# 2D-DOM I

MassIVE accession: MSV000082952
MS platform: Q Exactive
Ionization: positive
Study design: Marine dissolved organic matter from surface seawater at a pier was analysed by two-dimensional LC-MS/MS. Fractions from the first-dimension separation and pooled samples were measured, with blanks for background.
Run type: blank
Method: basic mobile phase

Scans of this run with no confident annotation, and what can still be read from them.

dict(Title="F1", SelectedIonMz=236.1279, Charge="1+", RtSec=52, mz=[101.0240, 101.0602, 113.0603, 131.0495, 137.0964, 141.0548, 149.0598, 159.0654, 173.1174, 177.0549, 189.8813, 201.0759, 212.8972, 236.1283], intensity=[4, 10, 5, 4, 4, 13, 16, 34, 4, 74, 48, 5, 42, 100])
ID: Composition C13H18NO3+; not identified further. This scan alone may not settle the call.

dict(Title="F2", SelectedIonMz=206.1388, RtSec=54, mz=[83.0861, 97.1017, 107.0860, 125.0964, 135.0806, 143.1068, 153.0911, 171.1017, 189.1124], intensity=[7, 28, 8, 48, 4, 5, 6, 18, 100], ann=["C6H11+", "C7H13+", "C8H11+ (loss of CH9NO4)", "C8H13O+ (loss of CH7NO3)", "C9H11O+ (loss of H9NO3)", "C8H15O2+ from *CCCCCCCC(=O)O", "C9H13O2+ (loss of 2 H2O + NH3)", "C9H15O3+ (loss of H2O + NH3)", "C9H17O4+ (loss of NH3)"])
ID: [M+NH4]+ of C9H16O4, probably Azelaic acid, O=C(O)CCCCCCCC(=O)O. This scan alone may not settle the call.
Candidates for C9H16O4 [M+NH4]+, with the chance of each: 0.78 Azelaic acid, O=C(O)CCCCCCCC(=O)O | 0.22 not listed

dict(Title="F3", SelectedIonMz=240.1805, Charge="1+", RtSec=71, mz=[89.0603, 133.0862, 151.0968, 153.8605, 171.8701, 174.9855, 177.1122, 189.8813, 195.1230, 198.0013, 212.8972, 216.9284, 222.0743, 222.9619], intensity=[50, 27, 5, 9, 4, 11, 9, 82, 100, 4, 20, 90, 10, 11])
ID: Tentative composition C10H26NO5+. This spectrum alone may not be enough to confirm it. Some main peaks are unassigned, so the spectrum may be mixed.

dict(Title="F4", SelectedIonMz=239.1487, RtSec=80, mz=[89.0602, 107.0704, 133.0860, 149.0238, 163.0389, 171.1493, 187.8831, 191.8793, 198.0010, 214.8947, 214.9299, 215.8994, 216.0113, 239.1498], intensity=[100, 5, 55, 5, 6, 9, 7, 8, 12, 4, 8, 4, 9, 15], ann=["C4H9O2+", "C4H11O3+", "C6H13O3+", "", "", "", "", "", "", "", "", "", "", "C10H23O6+ (precursor)"])
ID: Tentatively pentaethylene glycol, OCCOCCOCCOCCOCCO (C10H22O6, [M+H]+). This scan alone may not settle the call.
Candidates for C10H22O6 [M+H]+, with the chance of each: 0.54 pentaethylene glycol, OCCOCCOCCOCCOCCO | 0.46 not listed

dict(Title="F5", SelectedIonMz=239.1488, RtSec=106, mz=[89.0603, 133.0860, 151.0968, 171.1495, 177.1125, 239.1492], intensity=[100, 46, 4, 3, 3, 11], ann=["C4H9O2+ from *CCOCCO", "C6H13O3+ from *CCOCCOCCO", "C6H15O4+ from *OCCOCCOCCO", "", "", "C10H23O6+ (precursor)"])
ID: [M+H]+ of C10H22O6, probably pentaethylene glycol, OCCOCCOCCOCCOCCO.
Candidates for C10H22O6 [M+H]+, with the chance of each: 0.89 pentaethylene glycol, OCCOCCOCCOCCOCCO | 0.11 not listed

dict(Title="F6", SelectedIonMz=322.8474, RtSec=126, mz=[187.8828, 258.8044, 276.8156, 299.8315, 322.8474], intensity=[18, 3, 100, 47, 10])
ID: Reads as inorganic or metal-containing ion.

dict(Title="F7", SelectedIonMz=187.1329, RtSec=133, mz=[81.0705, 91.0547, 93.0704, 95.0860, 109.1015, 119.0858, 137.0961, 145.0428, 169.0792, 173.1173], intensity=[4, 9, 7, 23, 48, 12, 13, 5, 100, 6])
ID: Tentative composition C10H19O3+. May be an in-source fragment. Some main peaks are unassigned, so the spectrum may be mixed.

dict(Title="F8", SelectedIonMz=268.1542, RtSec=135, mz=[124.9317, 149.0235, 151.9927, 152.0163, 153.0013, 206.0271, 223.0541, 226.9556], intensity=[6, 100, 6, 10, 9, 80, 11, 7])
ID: Tentative composition C14H22NO4+. Some main peaks are unassigned, so the spectrum may be mixed.

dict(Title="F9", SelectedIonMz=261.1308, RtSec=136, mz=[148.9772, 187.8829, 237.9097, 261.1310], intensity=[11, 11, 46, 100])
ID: Composition C10H22NaO6+; not identified further. Another ion of the same compound would help confirm this.

dict(Title="F10", SelectedIonMz=284.2067, Charge="1+", RtSec=138, mz=[89.0603, 133.0861, 151.0969, 177.1129, 195.1237, 239.1490], intensity=[54, 50, 4, 8, 4, 100], ann=["C4H9O2+", "C6H13O3+", "C6H15O4+", "", "", "C10H23O6+ (loss of C2H7N)"])
ID: Tentatively 3,6,9,12,15-Pentaoxaheptadecan-1-ol, CCOCCOCCOCCOCCOCCO (C12H26O6, [M+NH4]+).
Candidates for C12H26O6 [M+NH4]+, with the chance of each: 0.55 3,6,9,12,15-Pentaoxaheptadecan-1-ol, CCOCCOCCOCCOCCOCCO | 0.45 not listed

dict(Title="F11", SelectedIonMz=518.2809, Charge="1+", RtSec=152, mz=[87.0447, 89.0603, 103.0394, 103.0759, 117.0549, 133.0861, 147.0650, 161.0810], intensity=[5, 6, 56, 5, 100, 6, 5, 13], ann=["C4H7O2+", "C4H9O2+", "C4H7O3+", "C5H11O2+", "C5H9O3+", "C6H13O3+", "C6H11O4+", "C7H13O4+"])
ID: Tentatively COC(=O)COCCOCCOCCOCCOCCOCCOCCOCCOCC(=O)O (C21H40O13, [M+NH4]+).
Candidates for C21H40O13 [M+NH4]+, with the chance of each: 0.67 COC(=O)COCCOCCOCCOCCOCCOCCOCCOCCOCC(=O)O | 0.33 not listed

dict(Title="F12", SelectedIonMz=209.1383, Charge="1+", RtSec=161, mz=[89.0602, 103.0758, 121.0865, 133.0860, 147.1020, 177.1126, 209.1373], intensity=[58, 100, 4, 19, 6, 3, 13], ann=["C4H9O2+", "C5H11O2+ from *CCOCCOC", "", "C6H13O3+ (loss of C3H8O2)", "C7H15O3+ from *CCOCCOCCOC", "", "C9H21O5+ (precursor)"])
ID: [M+H]+ of C9H20O5, probably COCCOCCOCCOCCO.
Candidates for C9H20O5 [M+H]+, with the chance of each: 0.82 COCCOCCOCCOCCO | 0.18 not listed

dict(Title="F13", SelectedIonMz=328.2327, RtSec=168, mz=[89.0602, 133.0859, 149.0599, 177.1122, 239.1493, 280.8123, 281.8151, 283.1751, 328.2325], intensity=[68, 57, 6, 19, 5, 5, 3, 100, 8], ann=["C4H9O2+", "C6H13O3+", "C9H9O2+", "C8H17O4+", "C10H23O6+ (loss of C4H11NO)", "", "", "C12H27O7+ (loss of C2H7N)", "C14H34NO7+ (precursor)"])
ID: Tentatively CCOCCOCCOCCOCCOCCOCCO (C14H30O7, [M+NH4]+).
Candidates for C14H30O7 [M+NH4]+, with the chance of each: 0.62 CCOCCOCCOCCOCCOCCOCCO | 0.38 not listed

dict(Title="F14", SelectedIonMz=243.1590, Charge="1+", RtSec=169, mz=[81.0704, 95.0860, 105.0701, 119.0857, 123.0806, 133.1013, 135.1169, 137.1324, 161.1324, 171.1167, 179.1430, 189.1274, 207.1379, 243.1589], intensity=[15, 24, 9, 17, 13, 16, 10, 12, 74, 18, 46, 25, 15, 100], ann=["C6H9+", "C7H11+", "C8H9+", "C9H11+", "C8H11O+", "C10H13+", "C10H15+", "C10H17+", "C12H17+ (loss of CH6O4)", "C13H15+ (loss of H8O4)", "C12H19O+ (loss of CH2O2 + H2O)", "C13H17O+ (loss of 3 H2O)", "C13H19O2+ (loss of 2 H2O)", "C13H23O4+ (precursor)"])
ID: C13H23O4+; most likely C13H22O4 as [M+H]+. No structure assigned.

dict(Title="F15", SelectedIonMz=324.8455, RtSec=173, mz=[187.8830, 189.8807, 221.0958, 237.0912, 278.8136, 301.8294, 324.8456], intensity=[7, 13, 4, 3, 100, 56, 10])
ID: Reads as inorganic or metal-containing ion.

dict(Title="F16", SelectedIonMz=284.1702, Charge="1+", RtSec=191, mz=[87.0446, 89.0602, 117.0549, 121.0859, 131.0703, 133.0861, 161.0810, 207.1229, 219.1221, 237.1333, 267.1439], intensity=[19, 20, 100, 5, 7, 18, 6, 6, 5, 3, 20], ann=["C4H7O2+", "C4H9O2+", "C5H9O3+", "C5H13O3+", "C6H11O3+", "C6H13O3+", "", "C9H19O5+ (loss of C2H7NO2)", "", "", "C11H23O7+ (loss of NH3)"])
ID: Tentatively COC(=O)COCCOCCOCCOCCO (C11H22O7, [M+NH4]+).
Candidates for C11H22O7 [M+NH4]+, with the chance of each: 0.69 COC(=O)COCCOCCOCCOCCO | 0.31 not listed

dict(Title="F17", SelectedIonMz=466.2284, Charge="1+", RtSec=204, mz=[87.0446, 105.0550, 155.0702, 173.0807, 191.0915, 241.1067, 259.1175, 277.1284, 345.1540, 363.1649], intensity=[54, 12, 100, 34, 22, 10, 38, 21, 7, 5], ann=["C4H7O2+", "C4H9O3+", "C8H11O3+", "C8H13O4+", "C8H15O5+", "", "C12H19O6+", "C12H21O7+", "", "C16H27O9+"])
ID: [M+NH4]+ of C20H32O11, probably CC(O)CC(=O)OC(C)CC(=O)OC(C)CC(=O)OC(C)CC(=O)OC(C)CC(=O)O.
Candidates for C20H32O11 [M+NH4]+, with the chance of each: 0.74 CC(O)CC(=O)OC(C)CC(=O)OC(C)CC(=O)OC(C)CC(=O)OC(C)CC(=O)O | 0.26 not listed

dict(Title="F18", SelectedIonMz=257.1745, Charge="1+", RtSec=205, mz=[83.0861, 93.0704, 95.0861, 109.1014, 119.0857, 123.0807, 133.1013, 137.0963, 175.1480, 185.1325, 193.1588, 203.1432, 221.1539, 257.1746], intensity=[9, 12, 17, 12, 23, 13, 10, 12, 48, 13, 28, 16, 24, 100], ann=["C6H11+", "C7H9+", "C7H11+", "C8H13+", "C9H11+", "C8H11O+", "C10H13+", "C9H13O+", "C13H19+ (loss of CH6O4)", "C14H17+ (loss of H8O4)", "C13H21O+ (loss of CH2O2 + H2O)", "C14H19O+ (loss of 3 H2O)", "C14H21O2+ (loss of 2 H2O)", "C14H25O4+ (precursor)"])
ID: C14H25O4+; most likely C14H24O4 as [M+H]+. No structure assigned.

dict(Title="F19", SelectedIonMz=314.2172, Charge="1+", RtSec=208, mz=[89.0602, 103.0758, 105.0702, 133.0860, 147.1014, 177.1121, 209.0958, 297.1911], intensity=[67, 100, 16, 43, 27, 13, 7, 53], ann=["C4H9O2+", "C5H11O2+ from *CCOCCOC", "C8H9+", "C6H13O3+", "C7H15O3+ from *CCOCCOCCOC", "", "", "C13H29O7+ (loss of NH3)"])
ID: [M+NH4]+ of C13H28O7, probably hexaethylene glycol monomethyl ether, COCCOCCOCCOCCOCCOCCO. Class: Organooxygen compounds.
Candidates for C13H28O7 [M+NH4]+, with the chance of each: 0.80 hexaethylene glycol monomethyl ether, COCCOCCOCCOCCOCCOCCO | 0.20 not listed

dict(Title="F20", SelectedIonMz=340.2596, Charge="1+", RtSec=211, mz=[96.0814, 113.1077, 114.0916, 209.1649, 226.1915, 227.1755, 322.2488, 340.2595], intensity=[17, 10, 19, 50, 5, 22, 100, 100], ann=["C6H10N+", "C6H13N2+", "C6H12NO+", "C12H21N2O+", "C12H24N3O+", "C12H23N2O2+", "C18H32N3O2+ (loss of H2O)", "C18H34N3O3+ (precursor)"])
ID: [M+H]+ of C18H33N3O3, probably O=C1CCCCCNC(=O)CCCCCNC(=O)CCCCCN1. Class: Lactams.
Candidates for C18H33N3O3 [M+H]+, with the chance of each: 0.75 O=C1CCCCCNC(=O)CCCCCNC(=O)CCCCCN1 | 0.25 not listed

dict(Title="F21", SelectedIonMz=328.1965, Charge="1+", RtSec=216, mz=[87.0446, 89.0602, 117.0549, 131.0706, 133.0860, 161.0808, 175.0967, 177.1122, 311.1699], intensity=[15, 29, 100, 5, 16, 7, 5, 7, 19], ann=["C4H7O2+", "C4H9O2+ from *CCOCCO", "C5H9O3+", "C6H11O3+", "C6H13O3+ from *CCOCCOCCO", "C7H13O4+", "C8H15O4+", "C8H17O4+ from *CCOCCOCCOCCO", "C13H27O8+ (loss of NH3)"])
ID: [M+NH4]+ of C13H26O8, probably COC(=O)COCCOCCOCCOCCOCCO.
Candidates for C13H26O8 [M+NH4]+, with the chance of each: 0.73 COC(=O)COCCOCCOCCOCCOCCO | 0.27 not listed

dict(Title="F22", SelectedIonMz=432.2804, Charge="1+", RtSec=217, mz=[87.0446, 89.0602, 130.0863, 133.0860, 177.1121, 221.1384, 415.2536], intensity=[6, 100, 3, 75, 22, 4, 24], ann=["C4H7O2+", "C4H9O2+ from *CCOCCO", "", "C6H13O3+ from *CCOCCOCCO", "C8H17O4+ from *CCOCCOCCOCCO", "", "C18H39O10+ (loss of NH3)"])
ID: [M+NH4]+ of C18H38O10, probably Nonaethylene glycol, OCCOCCOCCOCCOCCOCCOCCOCCOCCO.
Candidates for C18H38O10 [M+NH4]+, with the chance of each: 0.88 Nonaethylene glycol, OCCOCCOCCOCCOCCOCCOCCOCCOCCO | 0.12 not listed

dict(Title="F23", SelectedIonMz=372.2229, Charge="1+", RtSec=234, mz=[87.0446, 89.0603, 117.0549, 133.0860, 161.0808, 177.1122, 355.1963], intensity=[4, 32, 100, 22, 10, 5, 14], ann=["C4H7O2+", "C4H9O2+ from *CCOCCO", "C5H9O3+", "C6H13O3+ from *CCOCCOCCO", "C7H13O4+", "C8H17O4+ from *CCOCCOCCOCCO", "C15H31O9+ (loss of NH3)"])
ID: [M+NH4]+ of C15H30O9, probably COC(=O)COCCOCCOCCOCCOCCOCCO.
Candidates for C15H30O9 [M+NH4]+, with the chance of each: 0.73 COC(=O)COCCOCCOCCOCCOCCOCCO | 0.05 O=C(O)CCOCCOCCOCCOCCOCCOCCO | 0.22 not listed

dict(Title="F24", SelectedIonMz=402.2700, Charge="1+", RtSec=242, mz=[87.0450, 88.0758, 89.0603, 100.1126, 103.0758, 132.1002, 133.0861, 142.1852, 147.1020, 177.1122, 221.1396, 369.7452, 385.2436], intensity=[4, 4, 80, 6, 100, 3, 62, 4, 39, 19, 4, 4, 37], ann=["C4H7O2+", "", "C4H9O2+", "", "C5H11O2+ from *CCOCCOC", "", "C6H13O3+", "", "C7H15O3+ from *CCOCCOCCOC", "C8H17O4+", "", "", "C17H37O9+ (loss of NH3)"])
ID: [M+NH4]+ of C17H36O9, probably COCCOCCOCCOCCOCCOCCOCCOCCO.
Candidates for C17H36O9 [M+NH4]+, with the chance of each: 0.76 COCCOCCOCCOCCOCCOCCOCCOCCO | 0.24 not listed

dict(Title="F25", SelectedIonMz=552.2655, Charge="1+", RtSec=242, mz=[87.0446, 105.0550, 155.0704, 173.0809, 191.0915, 241.1073, 259.1178, 277.1284, 345.1545, 363.1653], intensity=[32, 7, 100, 24, 13, 12, 28, 10, 13, 6], ann=["C4H7O2+", "C4H9O3+", "C8H11O3+", "C8H13O4+", "C8H15O5+", "C12H17O5+", "C12H19O6+", "C12H21O7+", "C16H25O8+", "C16H27O9+"])
ID: [M+NH4]+ of C24H38O13, probably CC(O)CC(=O)OC(C)CC(=O)OC(C)CC(=O)OC(C)CC(=O)OC(C)CC(=O)OC(C)CC(=O)O.
Candidates for C24H38O13 [M+NH4]+, with the chance of each: 0.76 CC(O)CC(=O)OC(C)CC(=O)OC(C)CC(=O)OC(C)CC(=O)OC(C)CC(=O)OC(C)CC(=O)O | 0.24 not listed

dict(Title="F26", SelectedIonMz=311.1853, Charge="1+", RtSec=243, mz=[111.0444, 153.0547, 181.0496, 191.1068, 209.1173, 237.1122, 255.1227, 293.1747, 311.1852], intensity=[4, 8, 5, 5, 100, 83, 16, 8, 8], ann=["C6H7O2+", "C8H9O3+", "C9H9O4+", "C12H15O2+", "C12H17O3+", "C13H17O4+ (loss of C4H10O)", "C13H19O5+ (loss of C4H8)", "C17H25O4+ (loss of H2O)", "C17H27O5+ (precursor)"])
ID: Tentative composition C17H27O5+.

dict(Title="F27", SelectedIonMz=416.2494, RtSec=245, mz=[87.0447, 89.0603, 117.0550, 133.0862, 161.0811, 177.1125, 205.1071, 278.8141, 280.8127, 369.7445, 371.2281, 392.7592, 399.2221], intensity=[4, 66, 100, 54, 11, 20, 5, 7, 8, 20, 11, 9, 13], ann=["C4H7O2+", "C4H9O2+", "C5H9O3+", "C6H13O3+", "C7H13O4+", "C8H17O4+", "C9H17O5+", "", "", "", "C16H35O9+ (loss of CH3NO)", "", ""])
ID: Tentatively COC(=O)COCCOCCOCCOCCOCCOCCOCCO or a related isomer (C17H34O10, [M+NH4]+).
Candidates for C17H34O10 [M+NH4]+, with the chance of each: 0.38 COC(=O)COCCOCCOCCOCCOCCOCCOCCO | 0.62 not listed

dict(Title="F28", SelectedIonMz=470.3707, Charge="1+", RtSec=248, mz=[96.0813, 114.0917, 209.1650, 226.1917, 228.1597, 322.2491, 340.2599, 435.3334, 453.3438], intensity=[5, 16, 20, 7, 6, 23, 4, 50, 100], ann=["C6H10N+", "C6H12NO+", "C12H21N2O+", "C12H24N3O+", "C12H22NO3+", "C18H32N3O2+", "", "C24H43N4O3+ (loss of H2O + NH3)", "C24H45N4O4+ (loss of NH3)"])
ID: Tentatively O=C1CCCCCNC(=O)CCCCCNC(=O)CCCCCNC(=O)CCCCCN1 (C24H44N4O4, [M+NH4]+).
Candidates for C24H44N4O4 [M+NH4]+, with the chance of each: 0.63 O=C1CCCCCNC(=O)CCCCCNC(=O)CCCCCNC(=O)CCCCCN1 | 0.37 not listed

dict(Title="F29", SelectedIonMz=460.2756, Charge="1+", RtSec=259, mz=[87.0447, 89.0603, 117.0550, 133.0861, 161.0812, 177.1123, 205.1069, 221.1389, 249.1325, 415.2556, 443.2507], intensity=[7, 74, 100, 57, 10, 17, 5, 3, 5, 11, 12], ann=["C4H7O2+", "C4H9O2+ from *CCOCCO", "C5H9O3+", "C6H13O3+ from *CCOCCOCCO", "C7H13O4+", "C8H17O4+ from *CCOCCOCCOCCO", "C9H17O5+", "", "", "C18H39O10+ (loss of CH3NO)", "C19H39O11+ (loss of NH3)"])
ID: [M+NH4]+ of C19H38O11, probably COC(=O)COCCOCCOCCOCCOCCOCCOCCOCCO.
Candidates for C19H38O11 [M+NH4]+, with the chance of each: 0.73 COC(=O)COCCOCCOCCOCCOCCOCCOCCOCCO | 0.05 O=C(O)CCOCCOCCOCCOCCOCCOCCOCCOCCO | 0.22 not listed
